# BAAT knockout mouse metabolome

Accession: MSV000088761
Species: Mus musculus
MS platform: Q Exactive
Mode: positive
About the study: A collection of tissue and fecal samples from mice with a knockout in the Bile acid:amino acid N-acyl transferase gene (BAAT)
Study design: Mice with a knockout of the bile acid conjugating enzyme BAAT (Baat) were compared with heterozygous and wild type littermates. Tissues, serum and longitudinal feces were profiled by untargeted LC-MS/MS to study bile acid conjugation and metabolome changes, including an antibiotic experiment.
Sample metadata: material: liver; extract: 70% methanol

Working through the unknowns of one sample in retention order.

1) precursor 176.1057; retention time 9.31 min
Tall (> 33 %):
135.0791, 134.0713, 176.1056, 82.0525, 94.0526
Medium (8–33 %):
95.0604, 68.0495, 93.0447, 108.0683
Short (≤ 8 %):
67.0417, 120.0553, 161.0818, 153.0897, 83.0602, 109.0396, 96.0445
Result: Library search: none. Formula: undetermined. Fragments with one fitting formula: 161.0818 C8H9N4+, 134.0713 C7H8N3+, 120.0553 C6H6N3+, 68.0495 C4H6N+.

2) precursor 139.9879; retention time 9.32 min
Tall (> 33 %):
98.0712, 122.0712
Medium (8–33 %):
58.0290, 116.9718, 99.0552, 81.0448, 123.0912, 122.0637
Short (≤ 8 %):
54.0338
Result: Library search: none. Formula: undetermined.

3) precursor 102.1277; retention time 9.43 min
Tall (> 33 %):
102.1277 [precursor]
Medium (8–33 %):
74.0964 [C4H12N+ (loss of C2H4)]
Short (≤ 8 %):
58.0653 [C3H8N+ (loss of C3H8)], 57.0701 [C4H9+ (loss of C2H7N)], 72.0807 [C4H10N+ (loss of C2H6)]
Result: Tentatively Triethylamine, CCN(CC)CC (C6H15N, [M+H]+). Likely class: Organonitrogen compounds. (p = 0.51).
Chance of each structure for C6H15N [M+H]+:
Triethylamine, CCN(CC)CC: 0.51
not listed: 0.49

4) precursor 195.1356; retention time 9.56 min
Tall (> 33 %):
89.0596, 154.1088 [C6H12N5+ (loss of C2H3N)]
Medium (8–33 %):
178.1086 [C8H12N5+ (loss of NH3)], 71.0604 [C3H7N2+], 113.0820 [C4H9N4+ (loss of C4H6N2)], 110.0715 [C5H8N3+ (loss of C3H7N3)], 137.0824 [C6H9N4+ (loss of C2H6N2)], 111.0788, 133.0858, 195.1359 [precursor], 107.0708, 161.0823
Short (≤ 8 %):
86.0668, 153.1507, 115.9951
Result: Ion formula probably C8H15N6+. This ion alone may not settle the call. (p = 0.89)

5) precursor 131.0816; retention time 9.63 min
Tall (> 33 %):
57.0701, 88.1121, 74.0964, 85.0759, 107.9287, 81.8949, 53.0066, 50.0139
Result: Ion C5H11N2O2+, likely [M+H]+ of C5H10N2O2; structure open.

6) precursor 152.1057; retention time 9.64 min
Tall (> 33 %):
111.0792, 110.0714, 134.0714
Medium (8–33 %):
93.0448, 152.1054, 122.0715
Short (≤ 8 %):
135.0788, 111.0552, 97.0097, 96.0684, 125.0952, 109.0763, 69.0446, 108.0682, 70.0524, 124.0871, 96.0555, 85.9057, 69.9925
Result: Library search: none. Formula: undetermined. Fragments with one fitting formula: 122.0715 C6H8N3+, 110.0714 C5H8N3+, 93.0448 C5H5N2+. Commonly read as 110.0714 (histidine immonium), though other structures fit.

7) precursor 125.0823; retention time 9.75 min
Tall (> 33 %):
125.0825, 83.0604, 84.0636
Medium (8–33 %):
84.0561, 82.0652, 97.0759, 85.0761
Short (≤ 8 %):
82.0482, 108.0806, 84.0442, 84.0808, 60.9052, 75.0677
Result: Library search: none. Formula: undetermined. Fragments with one fitting formula: 108.0806 C7H10N+, 97.0759 C5H9N2+, 84.0808 C5H10N+, 84.0442 C4H6NO+, 83.0604 C4H7N2+, 82.0652 C5H8N+.

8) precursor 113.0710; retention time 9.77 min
Tall (> 33 %):
113.0709 [precursor], 69.0448 [C3H5N2+ (loss of C2H4O)]
Medium (8–33 %):
96.0806, 70.0651 [C4H8N+ (loss of HNCO)]
Short (≤ 8 %):
81.0446 [C4H5N2+ (loss of CH4O)], 54.0340 [C3H4N+ (loss of C2H5NO)], 72.0443, 56.0498
Result: [M+H]+ of C5H8N2O, probably OCCn1ccnc1. Likely class: Azoles. (p = 0.75).
Chance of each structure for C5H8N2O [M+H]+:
OCCn1ccnc1: 0.75
not listed: 0.25
